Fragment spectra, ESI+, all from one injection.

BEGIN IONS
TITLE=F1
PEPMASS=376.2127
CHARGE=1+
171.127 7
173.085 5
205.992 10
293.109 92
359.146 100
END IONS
Best ion formula, uncertain: C21H31ClN3O+. This scan alone may not settle the call. Some main peaks are unassigned, so the spectrum may be mixed. RT 399 s.

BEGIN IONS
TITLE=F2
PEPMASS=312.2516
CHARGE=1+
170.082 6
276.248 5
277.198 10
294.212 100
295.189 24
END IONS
The ion is C18H34NO3+. This ion alone may not settle the call. Some main peaks are unassigned, so the spectrum may be mixed. RT 401 s.

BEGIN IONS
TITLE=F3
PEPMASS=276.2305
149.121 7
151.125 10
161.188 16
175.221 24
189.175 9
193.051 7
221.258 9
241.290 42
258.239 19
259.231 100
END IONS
Best ion formula, uncertain: C18H30NO+. Some main peaks are unassigned, so the spectrum may be mixed. RT 402 s.

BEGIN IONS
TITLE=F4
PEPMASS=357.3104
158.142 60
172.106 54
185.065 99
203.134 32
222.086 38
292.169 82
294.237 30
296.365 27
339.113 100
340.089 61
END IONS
Best ion formula, uncertain: C20H41N2O3+. This scan alone may not settle the call. Some main peaks are unassigned, so the spectrum may be mixed. RT 406 s.

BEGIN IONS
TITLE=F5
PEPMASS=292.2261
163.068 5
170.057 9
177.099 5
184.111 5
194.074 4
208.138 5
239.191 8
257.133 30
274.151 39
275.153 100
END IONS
Best ion formula, uncertain: C18H30NO2+. Some main peaks are unassigned, so the spectrum may be mixed. RT 415 s.

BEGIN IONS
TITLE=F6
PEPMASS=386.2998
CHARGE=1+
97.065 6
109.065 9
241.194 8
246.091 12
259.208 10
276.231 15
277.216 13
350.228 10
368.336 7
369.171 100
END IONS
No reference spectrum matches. No confident formula. Fragments with one fitting formula: 109.065 C7H9O+, 97.065 C6H9O+. RT 416 s.

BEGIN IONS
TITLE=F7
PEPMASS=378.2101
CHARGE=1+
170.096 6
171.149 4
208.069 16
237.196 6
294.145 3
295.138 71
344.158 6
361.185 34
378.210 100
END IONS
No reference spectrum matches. No confident formula. Mass differences fit NH3 to 361.185. Fragments with one fitting formula: 170.096 C12H12N+. RT 421 s.

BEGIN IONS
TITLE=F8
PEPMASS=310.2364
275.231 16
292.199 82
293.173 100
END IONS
The ion is C18H32NO3+. This scan alone may not settle the call. Some main peaks are unassigned, so the spectrum may be mixed. RT 428 s.

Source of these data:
Source: Mus musculus
Instrument: LTQ Orbitrap Velos
Study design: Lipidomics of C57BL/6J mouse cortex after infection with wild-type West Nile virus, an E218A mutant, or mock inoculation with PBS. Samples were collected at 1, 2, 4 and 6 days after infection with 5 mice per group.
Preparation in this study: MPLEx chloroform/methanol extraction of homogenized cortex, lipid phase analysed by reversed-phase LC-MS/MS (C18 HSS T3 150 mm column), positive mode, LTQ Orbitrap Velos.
Material: brain cortex
Extract: MPLEx chloroform/methanol, lipid phase
Time: 4 days
Strain: C57BL/6J
Treatment: wild-type West Nile virus
Method: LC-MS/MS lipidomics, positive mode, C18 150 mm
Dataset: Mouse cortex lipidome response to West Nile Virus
Tags: omics, lipidomics, WNV
